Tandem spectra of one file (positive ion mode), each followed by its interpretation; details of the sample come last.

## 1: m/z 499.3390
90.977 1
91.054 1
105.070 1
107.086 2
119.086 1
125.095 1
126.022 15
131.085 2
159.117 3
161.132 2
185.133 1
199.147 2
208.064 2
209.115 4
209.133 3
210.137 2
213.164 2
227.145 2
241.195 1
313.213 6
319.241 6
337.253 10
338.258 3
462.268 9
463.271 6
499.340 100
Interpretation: Ion formula probably C29H48NaO5+. Observed at 334 s.

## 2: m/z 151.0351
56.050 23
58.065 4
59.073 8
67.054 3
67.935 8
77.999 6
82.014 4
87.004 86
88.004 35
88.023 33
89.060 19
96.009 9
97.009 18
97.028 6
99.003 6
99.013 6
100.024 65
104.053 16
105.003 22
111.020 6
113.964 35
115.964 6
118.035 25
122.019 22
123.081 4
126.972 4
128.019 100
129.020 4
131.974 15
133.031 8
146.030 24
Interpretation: Reads as magnesium adduct ion (MgC5H7N2O2+). Observed at 320 s.

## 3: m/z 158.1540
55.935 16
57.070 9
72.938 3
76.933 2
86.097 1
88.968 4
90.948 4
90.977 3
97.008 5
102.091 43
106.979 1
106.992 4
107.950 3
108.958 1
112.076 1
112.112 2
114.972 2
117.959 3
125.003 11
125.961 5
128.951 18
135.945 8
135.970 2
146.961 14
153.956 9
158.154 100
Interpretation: Likely formula C9H19NO ([M+H]+, ion C9H20NO+). Observed at 334 s.

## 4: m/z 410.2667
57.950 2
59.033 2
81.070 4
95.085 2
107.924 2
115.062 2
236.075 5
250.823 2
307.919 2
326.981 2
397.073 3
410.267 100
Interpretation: The ion is C24H37NNaO3+. This ion alone may not settle the call. Observed at 333 s.

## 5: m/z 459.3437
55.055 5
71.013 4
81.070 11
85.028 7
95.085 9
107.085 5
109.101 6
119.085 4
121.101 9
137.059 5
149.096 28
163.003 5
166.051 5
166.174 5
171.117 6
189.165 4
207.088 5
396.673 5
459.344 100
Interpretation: Low-mass fragments fit 171.117 C13H15+, 149.096 C10H13O+, 121.101 C9H13+, 109.101 C8H13+, 107.085 C8H11+, 95.085 C7H11+, 85.028 C4H5O2+, 81.070 C6H9+, 71.013 C3H3O2+. Formula candidates: C24H47N2O6+ (76% of fragment height). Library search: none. Observed at 326 s.

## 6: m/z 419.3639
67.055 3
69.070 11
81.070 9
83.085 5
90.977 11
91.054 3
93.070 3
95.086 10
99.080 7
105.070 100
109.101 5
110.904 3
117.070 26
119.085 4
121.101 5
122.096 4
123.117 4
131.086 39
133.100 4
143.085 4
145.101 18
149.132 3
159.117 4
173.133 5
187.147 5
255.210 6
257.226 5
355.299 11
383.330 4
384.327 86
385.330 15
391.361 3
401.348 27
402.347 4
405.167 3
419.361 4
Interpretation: Likely formula C26H46N2O2 ([M+H]+, ion C26H47N2O2+). Observed at 331 s.
Annotated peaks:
  419.361: C26H47N2O2+ precursor
  384.327: C26H42NO+
  355.299: C25H39O+
  257.226: C19H29+
  187.147: C14H19+
  173.133: C13H17+
  145.101: C11H13+
  131.086: C10H11+
  122.096: C8H12N+
  121.101: C9H13+
  119.085: C9H11+
  117.070: C9H9+
  109.101: C8H13+
  105.070: C8H9+
  99.080: C6H11O+
  95.086: C7H11+
  83.085: C6H11+
  81.070: C6H9+
  69.070: C5H9+

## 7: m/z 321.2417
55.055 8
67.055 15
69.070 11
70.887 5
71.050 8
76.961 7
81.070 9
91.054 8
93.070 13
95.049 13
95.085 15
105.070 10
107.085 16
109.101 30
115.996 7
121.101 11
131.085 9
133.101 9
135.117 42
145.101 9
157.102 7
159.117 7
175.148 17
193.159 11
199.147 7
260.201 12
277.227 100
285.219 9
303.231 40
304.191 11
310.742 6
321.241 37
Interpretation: The ion is C20H33O3+. Observed at 324 s.
Annotated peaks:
  321.241: C20H33O3+ precursor
  303.231: C20H31O2+
  193.159: C13H21O+
  175.148: C13H19+
  159.117: C12H15+
  157.102: C12H13+
  145.101: C11H13+
  135.117: C10H15+
  133.101: C10H13+
  131.085: C10H11+
  121.101: C9H13+
  109.101: C8H13+
  107.085: C8H11+
  105.070: C8H9+
  95.085: C7H11+
  95.049: C6H7O+
  93.070: C7H9+
  91.054: C7H7+
  81.070: C6H9+
  71.050: C4H7O+
  69.070: C5H9+
  67.055: C5H7+
  55.055: C4H7+

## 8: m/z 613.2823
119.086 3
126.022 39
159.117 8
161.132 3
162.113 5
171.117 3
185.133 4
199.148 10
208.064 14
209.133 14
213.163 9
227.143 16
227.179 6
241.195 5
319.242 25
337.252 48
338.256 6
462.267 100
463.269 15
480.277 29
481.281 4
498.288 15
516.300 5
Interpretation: The ion is C26H49N2O10S2+. Likely class: Steroids and steroid derivatives. Observed at 322 s.
Annotated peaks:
  516.300: C26H46NO7S+
  241.195: C18H25+
  227.179: C17H23+
  227.143: C16H19O+
  213.163: C16H21+
  208.064: C7H14NO4S+
  199.148: C15H19+
  185.133: C14H17+
  162.113: C7H16NO3+
  159.117: C12H15+
  126.022: C2H8NO3S+

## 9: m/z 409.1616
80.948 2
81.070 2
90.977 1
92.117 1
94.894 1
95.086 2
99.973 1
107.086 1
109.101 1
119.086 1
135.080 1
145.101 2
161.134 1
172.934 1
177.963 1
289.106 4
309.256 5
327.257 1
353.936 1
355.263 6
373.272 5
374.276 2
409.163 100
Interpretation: The ion is C22H26NaO6+. This ion alone may not settle the call. Observed at 329 s.

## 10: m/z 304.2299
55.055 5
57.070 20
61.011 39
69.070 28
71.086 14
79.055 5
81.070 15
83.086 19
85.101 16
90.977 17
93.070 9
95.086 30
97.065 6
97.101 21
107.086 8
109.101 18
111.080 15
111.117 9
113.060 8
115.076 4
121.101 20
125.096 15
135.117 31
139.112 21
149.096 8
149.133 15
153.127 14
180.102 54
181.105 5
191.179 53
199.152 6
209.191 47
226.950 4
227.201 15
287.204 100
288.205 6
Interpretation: Ion formula probably C16H34NO2S+. A better scan would help confirm this. Observed at 325 s.
Annotated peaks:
  287.204: C16H31O2S+
  227.201: C14H27O2+
  209.191: C14H25O+
  199.152: C12H23S+
  191.179: C14H23+
  153.127: C10H17O+
  149.133: C11H17+
  149.096: C10H13O+
  139.112: C9H15O+
  135.117: C10H15+
  125.096: C8H13O+
  121.101: C9H13+
  115.076: C6H11O2+
  113.060: C6H9O2+
  111.117: C8H15+
  111.080: C7H11O+
  109.101: C8H13+
  107.086: C8H11+
  97.101: C7H13+
  97.065: C6H9O+
  95.086: C7H11+
  93.070: C7H9+
  85.101: C6H13+
  83.086: C6H11+
  81.070: C6H9+
  79.055: C6H7+
  71.086: C5H11+
  69.070: C5H9+
  61.011: C2H5S+
  57.070: C4H9+
  55.055: C4H7+

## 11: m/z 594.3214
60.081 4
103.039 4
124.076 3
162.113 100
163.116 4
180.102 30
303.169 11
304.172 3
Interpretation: Low-mass fragments fit 162.113 C7H16NO3+. Formula candidates: C30H48N3O7S+ (91% of fragment height). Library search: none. Observed at 321 s.

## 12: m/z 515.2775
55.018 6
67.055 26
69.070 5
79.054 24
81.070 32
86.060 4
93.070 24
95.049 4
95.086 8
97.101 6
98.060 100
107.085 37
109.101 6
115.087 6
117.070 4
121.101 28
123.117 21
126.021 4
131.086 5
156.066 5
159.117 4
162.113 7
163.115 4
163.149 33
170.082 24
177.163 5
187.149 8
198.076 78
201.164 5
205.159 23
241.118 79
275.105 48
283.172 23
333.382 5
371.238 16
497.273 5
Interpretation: Low-mass fragments fit 170.082 C8H12NO3+, 163.149 C12H19+, 162.113 C7H16NO3+, 156.066 C7H10NO3+, 123.117 C9H15+, 121.101 C9H13+, 115.087 C5H11N2O+, 109.101 C8H13+, 107.085 C8H11+, 98.060 C5H8NO+, 97.101 C7H13+, 95.086 C7H11+, 93.070 C7H9+, 81.070 C6H9+, 79.054 C6H7+, 67.055 C5H7+, 55.018 C3H3O+. No formula scored well. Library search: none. Observed at 329 s.

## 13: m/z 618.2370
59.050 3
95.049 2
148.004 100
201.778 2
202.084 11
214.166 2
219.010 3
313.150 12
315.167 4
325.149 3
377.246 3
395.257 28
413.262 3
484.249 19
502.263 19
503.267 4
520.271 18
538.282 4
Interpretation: [M+Na]+ of C26H45NO10S2; a weak lead is 3-Sulfocholyltaurine, CC(CCC(=O)NCCS(=O)(=O)O)C1CCC2C3C(O)CC4CC(OS(=O)(=O)O)CCC4(C)C3CC(O)C12C or something close to it. Likely class: Steroids and steroid derivatives. Observed at 322 s.
Annotated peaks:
  538.282: C26H45NNaO7S+
  520.271: C26H43NNaO6S+
  202.084: C10H13NNaO2+
Structure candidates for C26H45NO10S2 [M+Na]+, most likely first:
  3-Sulfocholyltaurine, CC(CCC(=O)NCCS(=O)(=O)O)C1CCC2C3C(O)CC4CC(OS(=O)(=O)O)CCC4(C)C3CC(O)C12C, p=14%
  CC(CCC(=O)NCCS(=O)(=O)O)C1CCC2C3C(OS(=O)(=O)O)CC4CC(O)CCC4(C)C3CC(O)C12C, p=9%
  CC(CCC(=O)NCCS(=O)(=O)O)C1CCC2C3C(OS(=O)(=O)O)C(O)C4CC(O)CCC4(C)C3CCC12C, p=7%
  something else, p=70%

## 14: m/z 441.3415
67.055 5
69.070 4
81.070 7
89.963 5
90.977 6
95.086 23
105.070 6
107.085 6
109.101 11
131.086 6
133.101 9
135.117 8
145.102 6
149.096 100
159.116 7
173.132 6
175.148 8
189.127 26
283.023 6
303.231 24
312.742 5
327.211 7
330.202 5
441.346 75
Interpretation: Ion formula probably C25H46NO5+. What was isolated is the M+1 isotope of that ion. Observed at 333 s.

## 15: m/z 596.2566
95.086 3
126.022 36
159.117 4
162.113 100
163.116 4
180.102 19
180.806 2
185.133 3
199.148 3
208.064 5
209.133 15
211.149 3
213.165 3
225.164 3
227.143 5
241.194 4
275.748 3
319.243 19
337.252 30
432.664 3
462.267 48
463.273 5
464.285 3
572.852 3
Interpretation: Likely formula C26H45NO10S2 ([M+H]+, ion C26H46NO10S2+). Likely class: Steroids and steroid derivatives. Observed at 333 s.
Annotated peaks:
  337.252: C24H33O+
  319.243: C24H31+
  227.143: C16H19O+
  209.133: C16H17+
  208.064: C7H14NO4S+
  180.102: C10H14NO2+
  162.113: C7H16NO3+
  159.117: C12H15+
  126.022: C2H8NO3S+
Structure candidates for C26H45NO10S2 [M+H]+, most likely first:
  3-Sulfocholyltaurine, CC(CCC(=O)NCCS(=O)(=O)O)C1CCC2C3C(O)CC4CC(OS(=O)(=O)O)CCC4(C)C3CC(O)C12C, p=27%
  CC(CCC(=O)NCCS(=O)(=O)O)C1CCC2C3C(OS(=O)(=O)O)CC4CC(O)CCC4(C)C3CC(O)C12C, p=3%
  something else, p=70%
